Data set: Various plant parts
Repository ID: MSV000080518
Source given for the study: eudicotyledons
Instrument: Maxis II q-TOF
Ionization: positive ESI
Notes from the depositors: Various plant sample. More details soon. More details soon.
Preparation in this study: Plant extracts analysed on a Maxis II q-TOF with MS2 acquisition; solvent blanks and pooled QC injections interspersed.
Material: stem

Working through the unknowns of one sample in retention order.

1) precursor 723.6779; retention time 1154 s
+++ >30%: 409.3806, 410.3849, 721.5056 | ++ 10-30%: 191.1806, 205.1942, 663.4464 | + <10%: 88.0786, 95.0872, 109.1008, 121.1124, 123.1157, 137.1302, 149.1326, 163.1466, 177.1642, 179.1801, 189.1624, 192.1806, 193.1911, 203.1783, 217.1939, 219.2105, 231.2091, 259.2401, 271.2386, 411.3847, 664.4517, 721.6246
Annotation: Tentative composition C48H87N2O2+. This ion alone may not settle the call. (p = 0.56).
Peak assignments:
- 259.2401 C19H31+
- 231.2091 C17H27+
- 219.2105 C16H27+
- 205.1942 C15H25+
- 203.1783 C15H23+
- 191.1806 C14H23+
- 189.1624 C14H21+
- 179.1801 C13H23+
- 177.1642 C13H21+
- 109.1008 C8H13+

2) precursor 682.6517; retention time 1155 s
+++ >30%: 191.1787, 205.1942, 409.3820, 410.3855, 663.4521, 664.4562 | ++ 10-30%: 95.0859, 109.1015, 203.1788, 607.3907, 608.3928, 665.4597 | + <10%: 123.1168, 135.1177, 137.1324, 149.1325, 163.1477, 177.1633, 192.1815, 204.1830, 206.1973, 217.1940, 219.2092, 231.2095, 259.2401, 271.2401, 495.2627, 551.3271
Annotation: Likely formula C46H80O2 ([M+NH4]+, ion C46H84NO2+). (p = 0.89).
Peak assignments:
- 409.3820 C30H49+
- 259.2401 C19H31+
- 231.2095 C17H27+
- 219.2092 C16H27+
- 217.1940 C16H25+
- 205.1942 C15H25+
- 203.1788 C15H23+
- 191.1787 C14H23+
- 177.1633 C13H21+
- 137.1324 C10H17+
- 109.1015 C8H13+
- 95.0859 C7H11+

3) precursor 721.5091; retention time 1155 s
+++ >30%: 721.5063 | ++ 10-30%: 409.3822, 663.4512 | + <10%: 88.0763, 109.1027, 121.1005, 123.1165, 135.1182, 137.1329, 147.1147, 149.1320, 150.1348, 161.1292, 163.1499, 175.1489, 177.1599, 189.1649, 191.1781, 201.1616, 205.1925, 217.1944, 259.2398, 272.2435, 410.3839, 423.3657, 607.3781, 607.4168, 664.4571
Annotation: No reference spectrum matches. No formula scored well. Fragments with one fitting formula: 137.1329 C10H17+, 88.0763 C4H10NO+.

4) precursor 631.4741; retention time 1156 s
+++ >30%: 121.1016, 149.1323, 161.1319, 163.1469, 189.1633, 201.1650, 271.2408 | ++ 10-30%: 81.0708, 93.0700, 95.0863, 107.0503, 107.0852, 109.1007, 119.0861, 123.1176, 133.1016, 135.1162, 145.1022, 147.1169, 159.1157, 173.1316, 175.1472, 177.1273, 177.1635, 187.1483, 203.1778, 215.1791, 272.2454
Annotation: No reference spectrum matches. Candidate ion formulas, none certain: C42H63O4+, score 0.28; C35H67O9+, score 0.12; C39H67O4S+, score 0.08. Fragments with one fitting formula: 161.1319 C12H17+, 147.1169 C11H15+, 133.1016 C10H13+, 119.0861 C9H11+, 109.1007 C8H13+, 107.0852 C8H11+, 95.0863 C7H11+, 93.0700 C7H9+, 81.0708 C6H9+.

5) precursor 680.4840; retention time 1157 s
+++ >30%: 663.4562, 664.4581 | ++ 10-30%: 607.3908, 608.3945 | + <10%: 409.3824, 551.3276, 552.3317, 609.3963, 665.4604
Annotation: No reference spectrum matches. Candidate ion formulas, none certain: C42H67NO4P+, score 0.14. Mass differences fit NH3 to 663.4562.

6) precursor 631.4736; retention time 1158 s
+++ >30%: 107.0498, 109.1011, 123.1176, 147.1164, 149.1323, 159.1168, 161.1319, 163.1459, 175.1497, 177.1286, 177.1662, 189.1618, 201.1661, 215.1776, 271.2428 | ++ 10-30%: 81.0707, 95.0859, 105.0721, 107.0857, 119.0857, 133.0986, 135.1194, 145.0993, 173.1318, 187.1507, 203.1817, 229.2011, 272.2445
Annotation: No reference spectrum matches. No formula scored well. Fragments with one fitting formula: 161.1319 C12H17+, 159.1168 C12H15+, 147.1164 C11H15+, 119.0857 C9H11+, 109.1011 C8H13+, 107.0857 C8H11+, 107.0498 C7H7O+, 95.0859 C7H11+, 81.0707 C6H9+.

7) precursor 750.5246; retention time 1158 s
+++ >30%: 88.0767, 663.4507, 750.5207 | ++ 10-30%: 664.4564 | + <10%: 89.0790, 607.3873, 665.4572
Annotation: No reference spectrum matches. Candidate ion formulas, none certain: C39H77NO10P+, score 0.11. Fragments with one fitting formula: 88.0767 C4H10NO+.

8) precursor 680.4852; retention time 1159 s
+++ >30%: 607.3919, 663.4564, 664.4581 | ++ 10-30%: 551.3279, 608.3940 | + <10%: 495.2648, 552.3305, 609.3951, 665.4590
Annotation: [M+NH4]+ of C42H63O4P; best candidate, uncertain: Tris(2,4-di-tert-butylphenyl)phosphate, CC(C)(C)c1ccc(OP(=O)(Oc2ccc(C(C)(C)C)cc2C(C)(C)C)Oc2ccc(C(C)(C)C)cc2C(C)(C)C)c(C(C)(C)C)c1. (p = 0.67).
Structure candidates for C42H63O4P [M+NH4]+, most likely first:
- Tris(2,4-di-tert-butylphenyl)phosphate, CC(C)(C)c1ccc(OP(=O)(Oc2ccc(C(C)(C)C)cc2C(C)(C)C)Oc2ccc(C(C)(C)C)cc2C(C)(C)C)c(C(C)(C)C)c1 (0.67)
- other (0.33)
Peak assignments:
- 663.4564 C42H64O4P+ loss of NH3
- 607.3919 C38H56O4P+ loss of C4H11N
- 551.3279 C34H48O4P+

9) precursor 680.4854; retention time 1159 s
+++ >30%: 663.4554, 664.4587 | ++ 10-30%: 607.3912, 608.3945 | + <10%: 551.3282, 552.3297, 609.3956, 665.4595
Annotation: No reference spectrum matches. Candidate ion formulas, none certain: C42H67NO4P+, score 0.09. Mass differences fit NH3 to 663.4554.

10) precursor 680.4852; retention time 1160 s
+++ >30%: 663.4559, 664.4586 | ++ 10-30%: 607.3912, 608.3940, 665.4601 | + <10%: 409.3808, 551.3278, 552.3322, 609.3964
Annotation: [M+NH4]+ of C42H63O4P; best candidate, uncertain: Tris(2,4-di-tert-butylphenyl)phosphate, CC(C)(C)c1ccc(OP(=O)(Oc2ccc(C(C)(C)C)cc2C(C)(C)C)Oc2ccc(C(C)(C)C)cc2C(C)(C)C)c(C(C)(C)C)c1. (p = 0.67).
Structure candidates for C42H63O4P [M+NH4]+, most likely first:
- Tris(2,4-di-tert-butylphenyl)phosphate, CC(C)(C)c1ccc(OP(=O)(Oc2ccc(C(C)(C)C)cc2C(C)(C)C)Oc2ccc(C(C)(C)C)cc2C(C)(C)C)c(C(C)(C)C)c1 (0.67)
- other (0.33)
Peak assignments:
- 664.4586 C42H65O4P+•
- 663.4559 C42H64O4P+ loss of NH3
- 607.3912 C38H56O4P+ loss of C4H11N
- 551.3278 C34H48O4P+

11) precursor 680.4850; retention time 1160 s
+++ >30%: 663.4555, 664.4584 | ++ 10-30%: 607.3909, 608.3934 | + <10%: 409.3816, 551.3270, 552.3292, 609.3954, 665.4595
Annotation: [M+NH4]+ of C42H63O4P; best candidate, uncertain: Tris(2,4-di-tert-butylphenyl)phosphate, CC(C)(C)c1ccc(OP(=O)(Oc2ccc(C(C)(C)C)cc2C(C)(C)C)Oc2ccc(C(C)(C)C)cc2C(C)(C)C)c(C(C)(C)C)c1. A better scan would help confirm this. (p = 0.68).
Structure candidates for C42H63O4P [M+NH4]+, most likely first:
- Tris(2,4-di-tert-butylphenyl)phosphate, CC(C)(C)c1ccc(OP(=O)(Oc2ccc(C(C)(C)C)cc2C(C)(C)C)Oc2ccc(C(C)(C)C)cc2C(C)(C)C)c(C(C)(C)C)c1 (0.68)
- other (0.32)
Peak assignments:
- 664.4584 C42H65O4P+•
- 663.4555 C42H64O4P+ loss of NH3
- 607.3909 C38H56O4P+ loss of C4H11N
- 551.3270 C34H48O4P+

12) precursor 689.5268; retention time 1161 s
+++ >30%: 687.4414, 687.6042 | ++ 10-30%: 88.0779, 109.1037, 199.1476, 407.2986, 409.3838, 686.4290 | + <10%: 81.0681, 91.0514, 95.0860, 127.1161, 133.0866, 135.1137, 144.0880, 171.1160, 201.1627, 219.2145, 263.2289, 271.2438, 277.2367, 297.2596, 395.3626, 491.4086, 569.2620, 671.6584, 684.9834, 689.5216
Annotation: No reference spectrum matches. No formula scored well. Fragments with one fitting formula: 133.0866 C6H13O3+, 95.0860 C7H11+.

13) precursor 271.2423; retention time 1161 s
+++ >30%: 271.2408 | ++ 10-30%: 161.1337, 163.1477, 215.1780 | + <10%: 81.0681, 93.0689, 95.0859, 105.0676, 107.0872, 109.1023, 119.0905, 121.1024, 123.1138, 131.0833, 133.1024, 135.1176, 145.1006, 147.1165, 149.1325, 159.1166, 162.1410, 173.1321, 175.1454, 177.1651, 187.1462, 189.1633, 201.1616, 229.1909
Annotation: Ion formula C20H31+; adduct and structure open. A better scan would help confirm this.

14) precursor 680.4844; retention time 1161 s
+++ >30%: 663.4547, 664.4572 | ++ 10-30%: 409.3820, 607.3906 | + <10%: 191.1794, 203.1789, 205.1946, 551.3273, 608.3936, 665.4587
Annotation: [M+NH4]+ of C42H63O4P; best candidate, uncertain: Tris(2,4-di-tert-butylphenyl)phosphate, CC(C)(C)c1ccc(OP(=O)(Oc2ccc(C(C)(C)C)cc2C(C)(C)C)Oc2ccc(C(C)(C)C)cc2C(C)(C)C)c(C(C)(C)C)c1. A better scan would help confirm this. (p = 0.61).
Structure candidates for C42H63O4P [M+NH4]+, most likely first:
- Tris(2,4-di-tert-butylphenyl)phosphate, CC(C)(C)c1ccc(OP(=O)(Oc2ccc(C(C)(C)C)cc2C(C)(C)C)Oc2ccc(C(C)(C)C)cc2C(C)(C)C)c(C(C)(C)C)c1 (0.61)
- other (0.39)
Peak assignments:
- 663.4547 C42H64O4P+ loss of NH3
- 607.3906 C38H56O4P+ loss of C4H11N
- 551.3273 C34H48O4P+
- 409.3820 C30H49+
- 205.1946 C15H25+
- 191.1794 C14H23+

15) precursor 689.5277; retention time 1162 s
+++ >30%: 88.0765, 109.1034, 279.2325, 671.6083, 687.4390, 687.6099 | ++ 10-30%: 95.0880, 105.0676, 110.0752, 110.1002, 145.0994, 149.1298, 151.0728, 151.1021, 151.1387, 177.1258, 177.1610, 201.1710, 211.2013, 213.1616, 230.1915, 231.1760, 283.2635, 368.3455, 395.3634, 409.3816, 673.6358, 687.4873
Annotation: Ion formula C44H69N2O4+; adduct and structure open. This ion alone may not settle the call.

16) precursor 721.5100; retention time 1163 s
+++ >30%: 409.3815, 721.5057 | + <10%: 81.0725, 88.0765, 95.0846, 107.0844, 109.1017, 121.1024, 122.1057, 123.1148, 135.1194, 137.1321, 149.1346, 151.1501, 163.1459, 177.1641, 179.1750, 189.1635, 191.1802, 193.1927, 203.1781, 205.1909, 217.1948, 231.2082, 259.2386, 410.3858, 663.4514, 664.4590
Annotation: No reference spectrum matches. No formula scored well. Fragments with one fitting formula: 137.1321 C10H17+, 109.1017 C8H13+, 88.0765 C4H10NO+.

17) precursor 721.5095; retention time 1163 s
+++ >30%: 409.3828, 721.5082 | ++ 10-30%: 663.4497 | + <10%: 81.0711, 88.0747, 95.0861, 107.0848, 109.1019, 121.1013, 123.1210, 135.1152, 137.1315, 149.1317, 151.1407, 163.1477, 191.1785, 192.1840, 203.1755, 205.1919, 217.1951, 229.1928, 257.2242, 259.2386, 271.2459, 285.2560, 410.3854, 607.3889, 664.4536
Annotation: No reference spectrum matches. No formula scored well. Fragments with one fitting formula: 109.1019 C8H13+, 95.0861 C7H11+, 88.0747 C4H10NO+.

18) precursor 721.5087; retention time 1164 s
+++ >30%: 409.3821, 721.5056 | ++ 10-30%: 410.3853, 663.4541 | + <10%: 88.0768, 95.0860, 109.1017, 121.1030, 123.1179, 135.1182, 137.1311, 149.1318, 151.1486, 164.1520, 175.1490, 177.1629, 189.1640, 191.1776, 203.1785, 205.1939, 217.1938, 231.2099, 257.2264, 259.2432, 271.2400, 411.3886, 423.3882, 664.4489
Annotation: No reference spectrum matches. No formula scored well. Fragments with one fitting formula: 109.1017 C8H13+, 95.0860 C7H11+, 88.0768 C4H10NO+.

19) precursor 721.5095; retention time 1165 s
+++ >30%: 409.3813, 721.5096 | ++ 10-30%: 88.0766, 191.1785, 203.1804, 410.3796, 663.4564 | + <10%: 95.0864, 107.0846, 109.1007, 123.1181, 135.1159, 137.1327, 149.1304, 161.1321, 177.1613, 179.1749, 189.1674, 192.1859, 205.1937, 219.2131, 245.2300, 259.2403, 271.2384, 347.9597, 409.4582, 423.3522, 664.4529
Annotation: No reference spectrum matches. No formula scored well. Fragments with one fitting formula: 161.1321 C12H17+, 137.1327 C10H17+, 109.1007 C8H13+, 95.0864 C7H11+, 88.0766 C4H10NO+.
